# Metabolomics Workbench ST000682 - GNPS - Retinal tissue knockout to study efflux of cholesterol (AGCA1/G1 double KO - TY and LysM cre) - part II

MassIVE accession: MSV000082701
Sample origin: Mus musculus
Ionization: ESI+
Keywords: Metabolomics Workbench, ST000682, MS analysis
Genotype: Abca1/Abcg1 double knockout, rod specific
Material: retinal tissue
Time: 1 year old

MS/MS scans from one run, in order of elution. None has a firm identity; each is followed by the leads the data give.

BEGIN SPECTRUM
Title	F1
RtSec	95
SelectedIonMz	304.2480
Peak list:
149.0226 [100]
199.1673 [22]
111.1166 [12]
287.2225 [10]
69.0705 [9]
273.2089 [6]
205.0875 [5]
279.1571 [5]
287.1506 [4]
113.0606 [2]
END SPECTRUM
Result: Ion formula probably C16H34NO4+.

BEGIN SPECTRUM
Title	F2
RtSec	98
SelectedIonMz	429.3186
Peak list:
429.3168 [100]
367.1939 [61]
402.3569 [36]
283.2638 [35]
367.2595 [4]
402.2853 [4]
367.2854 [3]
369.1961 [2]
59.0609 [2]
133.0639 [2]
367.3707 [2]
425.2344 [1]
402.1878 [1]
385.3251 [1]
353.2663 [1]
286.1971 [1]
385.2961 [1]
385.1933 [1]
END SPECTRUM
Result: Ion formula C22H46NaO6+; adduct and structure open. This ion alone may not settle the call.

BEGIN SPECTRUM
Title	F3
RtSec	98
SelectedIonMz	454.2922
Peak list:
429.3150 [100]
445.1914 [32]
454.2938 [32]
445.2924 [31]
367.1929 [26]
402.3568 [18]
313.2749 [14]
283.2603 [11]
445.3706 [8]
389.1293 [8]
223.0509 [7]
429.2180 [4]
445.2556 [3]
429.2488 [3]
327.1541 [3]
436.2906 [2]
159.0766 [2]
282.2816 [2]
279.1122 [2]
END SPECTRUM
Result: Ion formula probably C21H45NO7P+. Much of the strong signal is not assigned to this ion.

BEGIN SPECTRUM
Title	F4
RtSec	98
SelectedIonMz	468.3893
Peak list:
468.3899 [100] C24H54NO7+ (precursor)
283.1754 [76] C12H27O7+
451.3629 [24] C24H51O7+ (NH3 lost)
133.0859 [18]
429.3181 [15]
177.1118 [9]
89.0607 [8]
454.2960 [7]
445.2930 [6]
313.2723 [5]
445.1917 [5]
367.1953 [4]
402.3605 [3]
454.1732 [2]
195.1214 [2]
239.1469 [2]
END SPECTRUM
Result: Likely formula C24H50O7 ([M+NH4]+, ion C24H54NO7+). A better scan would help confirm this.
Possible structures for C24H50O7 [M+NH4]+ (probability): Hexaethylene glycol monododecyl ether, CCCCCCCCCCCCOCCOCCOCCOCCOCCOCCO (0.41); CCCCCCCCCCC(C)OCCOCCOCCOCCOCCOCCO (in silico) (0.04); CCCCCCCC(CCCC)OCCOCCOCCOCCOCCOCCO (0.03); not listed (0.52)

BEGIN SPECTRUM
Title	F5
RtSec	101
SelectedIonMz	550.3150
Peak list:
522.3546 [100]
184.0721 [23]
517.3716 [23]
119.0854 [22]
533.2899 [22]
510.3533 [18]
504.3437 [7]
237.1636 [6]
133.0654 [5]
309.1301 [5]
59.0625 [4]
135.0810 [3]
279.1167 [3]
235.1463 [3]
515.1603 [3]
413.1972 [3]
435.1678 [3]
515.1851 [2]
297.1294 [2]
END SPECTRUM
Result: Mass differences fit NH3 to 533.2899. Low-mass fragments fit 119.0854 C9H11+.

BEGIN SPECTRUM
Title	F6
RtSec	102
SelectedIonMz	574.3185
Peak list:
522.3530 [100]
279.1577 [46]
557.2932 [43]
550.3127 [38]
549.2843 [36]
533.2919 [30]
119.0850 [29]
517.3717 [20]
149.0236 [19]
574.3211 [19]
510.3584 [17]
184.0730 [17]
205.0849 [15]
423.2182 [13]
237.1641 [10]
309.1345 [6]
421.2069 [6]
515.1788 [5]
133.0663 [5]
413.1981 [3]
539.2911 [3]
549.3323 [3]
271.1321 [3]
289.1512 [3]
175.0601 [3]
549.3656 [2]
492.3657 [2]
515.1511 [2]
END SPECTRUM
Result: Mass differences fit NH3 to 557.2932. Low-mass fragments fit 119.0850 C9H11+.

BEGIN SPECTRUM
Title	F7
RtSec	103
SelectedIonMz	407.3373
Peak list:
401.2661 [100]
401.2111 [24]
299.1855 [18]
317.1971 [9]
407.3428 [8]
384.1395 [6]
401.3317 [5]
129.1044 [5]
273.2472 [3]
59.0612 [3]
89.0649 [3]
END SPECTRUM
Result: Ion formula probably C22H47O6+. A better scan would help confirm this. Much of the strong signal is not assigned to this ion.

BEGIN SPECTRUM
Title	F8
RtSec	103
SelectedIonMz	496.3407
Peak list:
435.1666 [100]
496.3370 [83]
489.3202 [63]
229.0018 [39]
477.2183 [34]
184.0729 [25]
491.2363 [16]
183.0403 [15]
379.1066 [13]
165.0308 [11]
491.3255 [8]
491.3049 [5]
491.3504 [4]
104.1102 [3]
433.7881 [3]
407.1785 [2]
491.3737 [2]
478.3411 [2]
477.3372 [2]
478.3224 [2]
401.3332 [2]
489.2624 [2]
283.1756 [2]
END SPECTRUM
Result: Ion formula C24H51NO7P+; adduct and structure open. A better scan would help confirm this. Much of the strong signal is not assigned to this ion.

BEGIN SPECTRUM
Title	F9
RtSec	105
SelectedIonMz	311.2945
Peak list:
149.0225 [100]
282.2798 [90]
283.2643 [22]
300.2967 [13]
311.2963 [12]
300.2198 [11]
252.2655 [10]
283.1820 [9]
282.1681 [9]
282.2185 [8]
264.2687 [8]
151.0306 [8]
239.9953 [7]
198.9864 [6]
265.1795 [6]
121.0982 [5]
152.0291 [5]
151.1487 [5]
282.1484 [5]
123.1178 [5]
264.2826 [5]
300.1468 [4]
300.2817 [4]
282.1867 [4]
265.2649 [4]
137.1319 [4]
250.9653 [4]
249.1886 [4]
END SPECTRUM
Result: Ion formula probably C20H39O2+. A better scan would help confirm this. Much of the strong signal is not assigned to this ion.

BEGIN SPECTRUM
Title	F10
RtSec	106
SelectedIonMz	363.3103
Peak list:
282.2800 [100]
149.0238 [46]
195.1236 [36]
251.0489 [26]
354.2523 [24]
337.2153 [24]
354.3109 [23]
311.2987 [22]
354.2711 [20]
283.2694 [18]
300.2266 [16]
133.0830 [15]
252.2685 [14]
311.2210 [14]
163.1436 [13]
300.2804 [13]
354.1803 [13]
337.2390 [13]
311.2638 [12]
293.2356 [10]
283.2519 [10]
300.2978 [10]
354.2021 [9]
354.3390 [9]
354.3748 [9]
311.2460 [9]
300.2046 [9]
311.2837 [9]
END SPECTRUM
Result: Ion formula probably C20H43O5+. A better scan would help confirm this. Much of the strong signal is not assigned to this ion.

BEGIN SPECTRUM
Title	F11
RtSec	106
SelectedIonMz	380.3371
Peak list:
195.1219 [100] C8H19O5+
363.3104 [56] C20H43O5+ (NH3 lost)
380.3365 [27] C20H46NO5+ (precursor)
133.0851 [20]
89.0603 [12]
102.1281 [7]
177.1129 [6]
282.2770 [5]
151.0960 [4] C6H15O4+
END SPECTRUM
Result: Likely 3,6,9,12-Tetraoxatetracosan-1-ol, CCCCCCCCCCCCOCCOCCOCCOCCO or a close isomer (C20H42O5, [M+NH4]+). Likely class: Organooxygen compounds.
Possible structures for C20H42O5 [M+NH4]+ (probability): 3,6,9,12-Tetraoxatetracosan-1-ol, CCCCCCCCCCCCOCCOCCOCCOCCO (0.79); 2-[2-[2-[2-(3-methylundecoxy)ethoxy]ethoxy]ethoxy]ethanol, CCCCCCCCC(C)CCOCCOCCOCCOCCO (0.04); not listed (0.17)

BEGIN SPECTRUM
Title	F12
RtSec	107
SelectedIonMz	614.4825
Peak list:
614.4841 [100] C31H68NO10+ (precursor)
415.2537 [27] C18H39O10+
492.3461 [12]
133.0856 [7] C6H13O3+
177.1113 [5] C8H17O4+
597.4544 [3] C31H65O10+ (NH3 lost)
89.0603 [2] C4H9O2+
564.3293 [2]
605.3259 [1]
221.1377 [1] C10H21O5+
371.2258 [1] C16H35O9+
327.2029 [1]
612.5300 [1]
433.2690 [1]
265.1637 [1]
END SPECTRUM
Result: Likely formula C31H64O10 ([M+NH4]+, ion C31H68NO10+).
Possible structures for C31H64O10 [M+NH4]+ (probability): CCCCCCCCCCCCCOCCOCCOCCOCCOCCOCCOCCOCCOCCO (0.05); CCCCCCCC(CCCCC)OCCOCCOCCOCCOCCOCCOCCOCCOCCO (0.05); CCCCCCCCCCCC(C)OCCOCCOCCOCCOCCOCCOCCOCCOCCO (in silico) (0.03); not listed (0.87)

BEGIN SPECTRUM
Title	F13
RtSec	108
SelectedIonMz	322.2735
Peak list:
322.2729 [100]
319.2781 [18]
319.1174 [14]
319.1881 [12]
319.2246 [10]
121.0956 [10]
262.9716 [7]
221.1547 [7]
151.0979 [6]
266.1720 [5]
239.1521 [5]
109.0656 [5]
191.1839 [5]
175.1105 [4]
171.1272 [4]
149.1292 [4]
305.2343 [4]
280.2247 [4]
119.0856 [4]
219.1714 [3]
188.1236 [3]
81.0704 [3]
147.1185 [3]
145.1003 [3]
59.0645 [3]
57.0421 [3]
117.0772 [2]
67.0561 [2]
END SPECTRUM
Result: Ion formula probably C20H36NO2+.

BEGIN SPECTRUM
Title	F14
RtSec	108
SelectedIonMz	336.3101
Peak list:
151.0959 [100] C6H15O4+
319.2848 [25] C18H39O4+ (NH3 lost)
322.2735 [21]
89.0601 [12]
133.0851 [8]
319.1288 [5]
169.1581 [3]
END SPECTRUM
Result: Likely Triethylene Glycol Monododecyl Ether, CCCCCCCCCCCCOCCOCCOCCO or a close isomer (C18H38O4, [M+NH4]+).
Possible structures for C18H38O4 [M+NH4]+ (probability): Triethylene Glycol Monododecyl Ether, CCCCCCCCCCCCOCCOCCOCCO (0.78); 2-[2-[2-(10-methylundecoxy)ethoxy]ethoxy]ethanol, CC(C)CCCCCCCCCOCCOCCOCCO (0.03); not listed (0.19)

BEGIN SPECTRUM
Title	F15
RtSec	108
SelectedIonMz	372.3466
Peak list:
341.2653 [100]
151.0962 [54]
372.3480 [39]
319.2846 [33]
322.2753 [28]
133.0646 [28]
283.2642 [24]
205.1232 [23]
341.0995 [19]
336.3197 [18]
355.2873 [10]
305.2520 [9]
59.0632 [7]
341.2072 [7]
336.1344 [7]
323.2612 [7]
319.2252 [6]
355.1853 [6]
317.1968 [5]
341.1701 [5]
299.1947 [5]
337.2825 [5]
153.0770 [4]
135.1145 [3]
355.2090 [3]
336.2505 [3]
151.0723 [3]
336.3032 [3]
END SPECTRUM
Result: Ion formula probably C22H46NO3+. A better scan would help confirm this. Much of the strong signal is not assigned to this ion.

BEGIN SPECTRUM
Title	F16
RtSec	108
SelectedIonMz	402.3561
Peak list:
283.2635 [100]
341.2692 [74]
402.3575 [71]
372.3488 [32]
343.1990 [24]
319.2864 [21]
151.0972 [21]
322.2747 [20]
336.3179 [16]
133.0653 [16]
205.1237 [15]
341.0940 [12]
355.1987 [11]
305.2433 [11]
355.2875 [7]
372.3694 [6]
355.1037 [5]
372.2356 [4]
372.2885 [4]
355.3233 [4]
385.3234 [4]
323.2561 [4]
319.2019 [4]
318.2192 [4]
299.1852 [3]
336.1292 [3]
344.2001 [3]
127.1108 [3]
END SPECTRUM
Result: Formula candidates: C23H48NO4+ 0.41.

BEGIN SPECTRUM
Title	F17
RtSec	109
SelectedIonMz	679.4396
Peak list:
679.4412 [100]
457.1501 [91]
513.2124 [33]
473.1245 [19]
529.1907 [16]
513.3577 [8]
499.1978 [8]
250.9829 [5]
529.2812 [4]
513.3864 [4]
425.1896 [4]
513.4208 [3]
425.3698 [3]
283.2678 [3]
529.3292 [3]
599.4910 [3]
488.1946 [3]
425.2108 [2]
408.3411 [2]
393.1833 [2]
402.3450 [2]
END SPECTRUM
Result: Ion formula probably C33H68KO11+. This ion alone may not settle the call. Much of the strong signal is not assigned to this ion.

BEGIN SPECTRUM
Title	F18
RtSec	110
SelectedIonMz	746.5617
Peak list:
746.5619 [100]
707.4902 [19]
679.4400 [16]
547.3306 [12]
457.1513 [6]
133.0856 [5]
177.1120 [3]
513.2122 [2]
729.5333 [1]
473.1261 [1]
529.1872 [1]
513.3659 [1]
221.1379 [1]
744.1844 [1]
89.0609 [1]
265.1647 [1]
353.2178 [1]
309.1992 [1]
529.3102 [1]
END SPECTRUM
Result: Ion formula probably C37H80NO13+. A better scan would help confirm this.

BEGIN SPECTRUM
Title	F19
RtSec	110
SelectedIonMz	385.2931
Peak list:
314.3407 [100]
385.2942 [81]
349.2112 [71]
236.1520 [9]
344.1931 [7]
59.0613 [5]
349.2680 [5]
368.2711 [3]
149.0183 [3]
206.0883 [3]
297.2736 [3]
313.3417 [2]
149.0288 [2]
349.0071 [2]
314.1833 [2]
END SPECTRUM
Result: Ion formula probably C20H42NaO5+. A better scan would help confirm this. Much of the strong signal is not assigned to this ion.
